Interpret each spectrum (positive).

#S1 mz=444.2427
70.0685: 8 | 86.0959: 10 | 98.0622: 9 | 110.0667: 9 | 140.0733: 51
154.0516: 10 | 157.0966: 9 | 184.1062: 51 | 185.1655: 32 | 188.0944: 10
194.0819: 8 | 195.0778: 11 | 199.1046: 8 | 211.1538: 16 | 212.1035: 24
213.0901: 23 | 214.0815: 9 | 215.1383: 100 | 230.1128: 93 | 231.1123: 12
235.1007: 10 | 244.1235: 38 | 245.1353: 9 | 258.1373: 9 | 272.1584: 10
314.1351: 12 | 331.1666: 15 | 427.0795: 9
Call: C19H34N5O7+; most likely C19H33N5O7 as [M+H]+. No structure assigned. RT = 1.8 min.
Chance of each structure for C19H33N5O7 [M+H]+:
  CC(C)C(NC(=O)C1CCCN1C(=O)C(NC(=O)C(N)CCC(N)=O)C(C)O)C(=O)O (in silico): 16%
  not listed: 84%
Assigned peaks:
  86.0959 C5H12N+
  154.0516 C7H8NO3+
  157.0966 C7H13N2O2+
  185.1655 C10H21N2O+
  194.0819 C10H12NO3+
  195.0778 C9H11N2O3+
  199.1046 C4H15N4O5+
  211.1538 C10H19N4O+
  212.1035 C9H14N3O3+
  213.0901 C14H13O2+
  214.0815 C8H12N3O4+
  215.1383 C10H19N2O3+
  230.1128 C9H16N3O4+
  231.1123 C13H15N2O2+
  244.1235 C5H18N5O6+
  331.1666 C18H23N2O4+

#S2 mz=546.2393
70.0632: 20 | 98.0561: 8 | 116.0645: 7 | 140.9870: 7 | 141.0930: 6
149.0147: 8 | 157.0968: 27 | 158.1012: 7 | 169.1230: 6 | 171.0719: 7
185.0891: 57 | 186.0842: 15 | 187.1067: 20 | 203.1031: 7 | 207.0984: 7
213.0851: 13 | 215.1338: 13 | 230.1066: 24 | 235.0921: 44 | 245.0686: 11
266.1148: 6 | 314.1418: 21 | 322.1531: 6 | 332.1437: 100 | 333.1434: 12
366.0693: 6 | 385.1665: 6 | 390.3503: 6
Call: C22H36N5O11+; most likely C22H35N5O11 as [M+H]+. No structure assigned. Class: Polypeptides. This scan alone may not settle the call. RT = 1.8 min.
Chance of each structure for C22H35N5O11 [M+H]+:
  CC(C)C(NC(=O)C(N)CC(=O)O)C(=O)N1CCCC1C(=O)NC(CO)C(=O)NC(CCC(=O)O)C(=O)O (in silico): 19%
  not listed: 81%
Assigned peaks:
  70.0632 C4H8N+
  157.0968 C7H13N2O2+
  169.1230 C10H17O2+
  187.1067 C8H15N2O3+
  203.1031 C8H15N2O4+
  207.0984 C7H15N2O5+
  235.0921 C8H15N2O6+
  314.1418 C11H24NO9+
  385.1665 C15H29O11+

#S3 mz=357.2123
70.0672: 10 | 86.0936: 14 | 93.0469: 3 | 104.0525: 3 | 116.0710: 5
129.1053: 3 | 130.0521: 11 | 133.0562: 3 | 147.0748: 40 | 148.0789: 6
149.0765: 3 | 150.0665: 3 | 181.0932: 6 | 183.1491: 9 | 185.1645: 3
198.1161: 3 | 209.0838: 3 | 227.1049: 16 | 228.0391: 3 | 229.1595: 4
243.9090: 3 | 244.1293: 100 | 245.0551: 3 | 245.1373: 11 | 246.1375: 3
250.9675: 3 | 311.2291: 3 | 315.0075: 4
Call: [M+H]+ of C16H28N4O5; a weak lead is Ile-Pro-Gln, CCC(C)C(N)C(=O)N1CCCC1C(=O)NC(CCC(N)=O)C(=O)O or something close to it. RT = 1.6 min.
Chance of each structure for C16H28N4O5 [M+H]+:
  Ile-Pro-Gln, CCC(C)C(N)C(=O)N1CCCC1C(=O)NC(CCC(N)=O)C(=O)O: 38%
  Leu-Pro-Gln, CC(C)CC(N)C(=O)N1CCCC1C(=O)NC(CCC(N)=O)C(=O)O: 20%
  not listed: 42%
Assigned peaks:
  116.0710 C5H10NO2+
  147.0748 C5H11N2O3+
  181.0932 C4H13N4O4+
  183.1491 C10H19N2O+
  244.1293 C10H18N3O4+

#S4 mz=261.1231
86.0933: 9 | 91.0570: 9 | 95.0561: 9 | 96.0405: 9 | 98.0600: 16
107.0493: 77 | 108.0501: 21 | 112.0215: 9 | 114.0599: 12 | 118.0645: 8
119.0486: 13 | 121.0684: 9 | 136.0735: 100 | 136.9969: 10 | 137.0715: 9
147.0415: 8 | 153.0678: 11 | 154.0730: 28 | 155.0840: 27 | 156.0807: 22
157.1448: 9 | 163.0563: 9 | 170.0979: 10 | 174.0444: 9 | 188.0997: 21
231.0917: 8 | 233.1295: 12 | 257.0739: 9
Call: The ion is C14H17N2O3+. Class: Carboxylic acids and derivatives. RT = 2.0 min.
Assigned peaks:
  98.0600 C5H8NO+
  107.0493 C7H7O+
  118.0645 C8H8N+
  119.0486 C8H7O+
  137.0715 C7H9N2O+
  155.0840 C12H11+
  156.0807 C11H10N+
  170.0979 C12H12N+ (loss of C2H5NO3)
  233.1295 C13H17N2O2+ (loss of CO)

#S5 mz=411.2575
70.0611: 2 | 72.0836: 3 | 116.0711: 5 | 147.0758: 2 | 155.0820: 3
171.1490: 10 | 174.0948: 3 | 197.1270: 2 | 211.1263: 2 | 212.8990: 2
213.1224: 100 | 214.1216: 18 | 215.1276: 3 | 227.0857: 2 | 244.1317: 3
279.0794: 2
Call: [M+H]+ of C20H34N4O5; a weak lead is CC(C)C(N)C(=O)NC(C(=O)N1CCCC1C(=O)N1CCCC1C(=O)O)C(C)C or something close to it. This scan alone may not settle the call. RT = 2.0 min.
Chance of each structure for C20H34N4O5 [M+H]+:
  CC(C)C(N)C(=O)NC(C(=O)N1CCCC1C(=O)N1CCCC1C(=O)O)C(C)C: 55%
  CC(C)C(N)C(=O)N1CCCC1C(=O)OC(=O)C1CCCN1C(=O)C(N)C(C)C: 5%
  not listed: 40%
Assigned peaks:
  116.0711 C5H10NO2+
  171.1490 C9H19N2O+
  213.1224 C10H17N2O3+
  214.1216 C14H16NO+

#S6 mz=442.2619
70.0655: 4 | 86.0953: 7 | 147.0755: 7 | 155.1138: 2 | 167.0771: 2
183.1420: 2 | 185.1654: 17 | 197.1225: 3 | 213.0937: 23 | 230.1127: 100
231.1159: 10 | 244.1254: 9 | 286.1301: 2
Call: C20H36N5O6+; most likely C20H35N5O6 as [M+H]+. No structure assigned. RT = 1.8 min.
Chance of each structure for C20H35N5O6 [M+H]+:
  CCC(C)C(N)C(=O)NC(C(=O)N1CCCC1C(=O)NC(CC(N)=O)C(=O)O)C(C)C (in silico): 10%
  CC(C)CC(N)C(=O)NC(C(=O)N1CCCC1C(=O)NC(CC(N)=O)C(=O)O)C(C)C (in silico): 5%
  not listed: 85%
Assigned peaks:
  70.0655 C4H8N+
  86.0953 C5H12N+
  147.0755 C5H11N2O3+
  185.1654 C10H21N2O+
  230.1127 C9H16N3O4+
  244.1254 C5H18N5O6+

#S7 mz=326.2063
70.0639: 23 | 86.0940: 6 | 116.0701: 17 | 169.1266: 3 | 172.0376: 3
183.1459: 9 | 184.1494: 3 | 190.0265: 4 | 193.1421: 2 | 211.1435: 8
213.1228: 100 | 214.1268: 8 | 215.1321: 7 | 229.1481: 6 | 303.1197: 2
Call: [M+H]+ of C16H27N3O4; a weak lead is Ile-Pro-Pro, CCC(C)C(N)C(=O)N1CCCC1C(=O)N1CCCC1C(=O)O or something close to it. Class: Polypeptides. RT = 2.1 min.
Chance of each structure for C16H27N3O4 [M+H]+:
  Ile-Pro-Pro, CCC(C)C(N)C(=O)N1CCCC1C(=O)N1CCCC1C(=O)O: 37%
  Leu-Pro-Pro, CC(C)CC(N)C(=O)N1CCCC1C(=O)N1CCCC1C(=O)O: 30%
  not listed: 33%
Assigned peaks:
  70.0639 C4H8N+
  116.0701 C5H10NO2+
  211.1435 C11H19N2O2+
  213.1228 C10H17N2O3+

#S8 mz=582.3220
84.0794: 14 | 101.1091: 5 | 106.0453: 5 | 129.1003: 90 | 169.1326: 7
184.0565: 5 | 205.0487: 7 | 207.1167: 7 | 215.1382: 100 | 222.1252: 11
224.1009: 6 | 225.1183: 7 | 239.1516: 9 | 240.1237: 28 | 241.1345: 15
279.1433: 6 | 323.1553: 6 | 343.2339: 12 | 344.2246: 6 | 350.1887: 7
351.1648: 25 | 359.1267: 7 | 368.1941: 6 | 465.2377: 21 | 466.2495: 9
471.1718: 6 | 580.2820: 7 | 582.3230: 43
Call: C26H44N7O8+; most likely C26H43N7O8 as [M+H]+. No structure assigned. Class: Polypeptides. This scan alone may not settle the call. RT = 1.8 min.
Assigned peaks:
  84.0794 C5H10N+
  101.1091 C5H13N2+
  169.1326 C9H17N2O+
  207.1167 C16H15+
  215.1382 C10H19N2O3+
  225.1183 C6H17N4O5+
  241.1345 C15H17N2O+
  323.1553 C11H23N4O7+
  359.1267 C12H19N6O7+
  368.1941 C16H26N5O5+
  465.2377 C22H33N4O7+
  582.3230 precursor

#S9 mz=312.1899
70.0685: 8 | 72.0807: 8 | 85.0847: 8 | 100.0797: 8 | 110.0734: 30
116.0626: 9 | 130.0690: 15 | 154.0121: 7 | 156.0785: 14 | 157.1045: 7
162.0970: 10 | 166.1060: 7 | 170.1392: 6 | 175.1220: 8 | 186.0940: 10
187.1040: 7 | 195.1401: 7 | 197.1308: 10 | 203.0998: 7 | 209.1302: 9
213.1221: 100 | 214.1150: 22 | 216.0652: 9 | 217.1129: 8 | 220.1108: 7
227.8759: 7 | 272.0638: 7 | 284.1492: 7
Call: [M+H]+ of C15H25N3O4; a weak lead is Val-pro-pro, CC(C)C(N)C(=O)N1CCCC1C(=O)N1CCCC1C(=O)O or something close to it. This scan alone may not settle the call. RT = 1.8 min.
Chance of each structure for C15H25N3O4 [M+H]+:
  Val-pro-pro, CC(C)C(N)C(=O)N1CCCC1C(=O)N1CCCC1C(=O)O: 42%
  CCCC(N)C(=O)N1CCCC1C(=O)N1CCCC1C(=O)O (in silico): 3%
  not listed: 55%
Assigned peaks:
  72.0807 C4H10N+
  154.0121 C6H4NO4+
  166.1060 C6H16NO4+
  175.1220 C11H15N2+
  195.1401 C12H19O2+
  197.1308 C10H17N2O2+
  209.1302 C11H17N2O2+
  213.1221 C10H17N2O3+ (loss of C5H9NO)

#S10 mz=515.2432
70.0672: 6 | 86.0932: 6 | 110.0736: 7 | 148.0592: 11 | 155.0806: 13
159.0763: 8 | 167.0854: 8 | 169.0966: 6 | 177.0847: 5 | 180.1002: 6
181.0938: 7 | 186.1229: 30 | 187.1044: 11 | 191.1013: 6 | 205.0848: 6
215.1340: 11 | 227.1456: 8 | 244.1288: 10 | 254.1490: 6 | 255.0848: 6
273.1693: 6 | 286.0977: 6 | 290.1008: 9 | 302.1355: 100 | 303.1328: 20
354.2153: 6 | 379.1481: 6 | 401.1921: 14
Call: C21H35N6O9+; most likely C21H34N6O9 as [M+H]+. No structure assigned. This scan alone may not settle the call. RT = 1.8 min.
Chance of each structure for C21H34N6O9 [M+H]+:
  CC(C)C(NC(=O)C(N)CC(N)=O)C(=O)N1CCCC1C(=O)NCC(=O)NC(CCC(=O)O)C(=O)O (in silico): 15%
  not listed: 85%
Assigned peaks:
  155.0806 C7H11N2O2+
  159.0763 C6H11N2O3+
  167.0854 C13H11+
  169.0966 C8H13N2O2+
  181.0938 C4H13N4O4+
  186.1229 C8H16N3O2+
  244.1288 C10H18N3O4+
  254.1490 C12H20N3O3+
  286.0977 C6H16N5O8+

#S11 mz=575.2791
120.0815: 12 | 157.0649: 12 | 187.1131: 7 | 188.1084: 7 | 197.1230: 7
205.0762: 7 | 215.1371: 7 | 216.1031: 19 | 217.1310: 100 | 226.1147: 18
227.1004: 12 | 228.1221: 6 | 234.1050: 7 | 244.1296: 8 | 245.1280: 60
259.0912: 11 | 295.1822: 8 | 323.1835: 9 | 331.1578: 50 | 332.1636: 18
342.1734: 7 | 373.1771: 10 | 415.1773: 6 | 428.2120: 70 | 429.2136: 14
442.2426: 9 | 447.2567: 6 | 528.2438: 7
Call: Likely NC(=O)CCC(NC(=O)C1CCCN1C(=O)C1CCCN1C(=O)C(N)Cc1ccccc1)C(=O)NC(CO)C(=O)O or a close isomer (C27H38N6O8, [M+H]+). Class: Polypeptides. RT = 2.0 min.
Chance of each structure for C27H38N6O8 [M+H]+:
  NC(=O)CCC(NC(=O)C1CCCN1C(=O)C1CCCN1C(=O)C(N)Cc1ccccc1)C(=O)NC(CO)C(=O)O: 71%
  not listed: 29%
Assigned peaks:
  120.0815 C8H10N+
  157.0649 C11H9O+
  187.1131 C13H15O+
  188.1084 C12H14NO+
  197.1230 C5H17N4O4+
  205.0762 C14H9N2+
  216.1031 C13H14NO2+
  226.1147 C5H16N5O5+
  234.1050 C15H12N3+
  244.1296 C10H18N3O4+
  245.1280 C14H17N2O2+
  295.1822 C19H23N2O+
  528.2438 C26H34N5O7+ (loss of CH5NO)

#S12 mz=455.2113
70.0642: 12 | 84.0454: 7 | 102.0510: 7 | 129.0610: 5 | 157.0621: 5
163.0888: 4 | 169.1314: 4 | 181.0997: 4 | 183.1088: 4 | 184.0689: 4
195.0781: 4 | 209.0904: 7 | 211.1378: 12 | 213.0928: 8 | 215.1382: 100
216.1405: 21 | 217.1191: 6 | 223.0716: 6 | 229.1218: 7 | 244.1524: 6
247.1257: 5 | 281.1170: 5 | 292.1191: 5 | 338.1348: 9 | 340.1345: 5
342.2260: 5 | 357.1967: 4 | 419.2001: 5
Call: C20H31N4O8+; most likely C20H30N4O8 as [M+H]+. No structure assigned. This scan alone may not settle the call. RT = 2.1 min.
Chance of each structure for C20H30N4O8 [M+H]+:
  CC(C)C(NC(=O)C1CCCN1C(=O)C(CCC(=O)O)NC(=O)C1CCC(=O)N1)C(=O)O (in silico): 13%
  not listed: 87%
Assigned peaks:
  70.0642 C4H8N+
  84.0454 C4H6NO+
  157.0621 C6H9N2O3+
  181.0997 C14H13+
  211.1378 C6H19N4O4+
  213.0928 C14H13O2+
  215.1382 C10H19N2O3+
  217.1191 C9H17N2O4+
  223.0716 C10H11N2O4+
  229.1218 C15H17O2+
  244.1524 C12H22NO4+
  247.1257 C17H15N2+
  281.1170 C18H17O3+
  292.1191 C15H18NO5+
  338.1348 C15H20N3O6+

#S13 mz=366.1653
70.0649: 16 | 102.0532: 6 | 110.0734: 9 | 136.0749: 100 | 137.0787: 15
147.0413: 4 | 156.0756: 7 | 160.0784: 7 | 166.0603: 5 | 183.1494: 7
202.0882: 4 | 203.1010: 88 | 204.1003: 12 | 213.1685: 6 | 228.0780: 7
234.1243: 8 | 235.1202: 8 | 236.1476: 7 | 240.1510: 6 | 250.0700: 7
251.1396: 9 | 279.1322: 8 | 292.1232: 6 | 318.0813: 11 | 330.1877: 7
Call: C17H24N3O6+; most likely C17H23N3O6 as [M+H]+. No structure assigned. RT = 1.8 min.
Assigned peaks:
  70.0649 C4H8N+
  102.0532 C4H8NO2+
  136.0749 C8H10NO+
  147.0413 C4H7N2O4+
  156.0756 C6H10N3O2+
  166.0603 C7H8N3O2+
  183.1494 C10H19N2O+
  202.0882 C12H12NO2+
  203.1010 C8H15N2O4+
  234.1243 C12H16N3O2+
  240.1510 C15H18N3+
  250.0700 C12H12NO5+
  251.1396 C13H19N2O3+
  279.1322 C14H19N2O4+ (loss of C3H5NO2)

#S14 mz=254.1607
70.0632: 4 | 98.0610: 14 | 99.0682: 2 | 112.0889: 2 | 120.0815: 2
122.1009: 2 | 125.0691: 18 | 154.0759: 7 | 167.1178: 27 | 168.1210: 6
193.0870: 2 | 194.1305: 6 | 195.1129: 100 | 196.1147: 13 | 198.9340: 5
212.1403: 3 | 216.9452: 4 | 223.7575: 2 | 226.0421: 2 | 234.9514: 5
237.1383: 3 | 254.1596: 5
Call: [M+H]+ of C11H19N5O2; a weak lead is Verpacamide A, NC(N)=NCCCC1NC(=O)C2CCCN2C1=O or something close to it. Class: Carboxylic acids and derivatives. RT = 0.7 min.
Chance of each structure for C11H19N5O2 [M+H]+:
  Verpacamide A, NC(N)=NCCCC1NC(=O)C2CCCN2C1=O: 66%
  not listed: 34%
Assigned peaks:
  70.0632 C4H8N+
  98.0610 C5H8NO+
  167.1178 C9H15N2O+ (loss of C2H5N3O)
  194.1305 C10H16N3O+ (loss of CH4N2O)
  195.1129 C10H15N2O2+ (loss of CH5N3)
  254.1596 precursor

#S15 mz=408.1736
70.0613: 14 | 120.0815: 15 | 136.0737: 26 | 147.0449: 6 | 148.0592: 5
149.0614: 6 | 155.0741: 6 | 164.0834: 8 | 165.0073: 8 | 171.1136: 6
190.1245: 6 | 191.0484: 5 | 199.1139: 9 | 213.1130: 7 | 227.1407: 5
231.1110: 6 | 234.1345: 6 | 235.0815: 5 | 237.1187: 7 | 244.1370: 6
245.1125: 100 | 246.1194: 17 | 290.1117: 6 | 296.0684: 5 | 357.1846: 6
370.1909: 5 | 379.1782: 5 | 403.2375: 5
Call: C19H26N3O7+; most likely C19H25N3O7 as [M+H]+. No structure assigned. This scan alone may not settle the call. RT = 1.8 min.
Chance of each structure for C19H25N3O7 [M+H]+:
  Tyr-Pro-Glu, NC(Cc1ccc(O)cc1)C(=O)N1CCCC1C(=O)NC(CCC(=O)O)C(=O)O: 15%
  COC(=O)CC(NC(=O)C1CCCN1C(=O)C(N)Cc1ccc(O)cc1)C(=O)O (in silico): 3%
  not listed: 82%
Assigned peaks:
  120.0815 C8H10N+
  147.0449 C9H7O2+
  148.0592 C5H10NO4+
  149.0614 C9H9O2+
  171.1136 C8H15N2O2+
  190.1245 C12H16NO+
  199.1139 C14H15O+
  213.1130 C11H17O4+
  231.1110 C13H15N2O2+
  234.1345 C10H20NO5+
  235.0815 C9H15O7+
  245.1125 C10H17N2O5+
  290.1117 C14H16N3O4+

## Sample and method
Organism: Pseudomonas aeruginosa
Instrument: microTOF LC
Strain: PA14
Genotype: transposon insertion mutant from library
Extract: ethyl acetate/methanol
Title: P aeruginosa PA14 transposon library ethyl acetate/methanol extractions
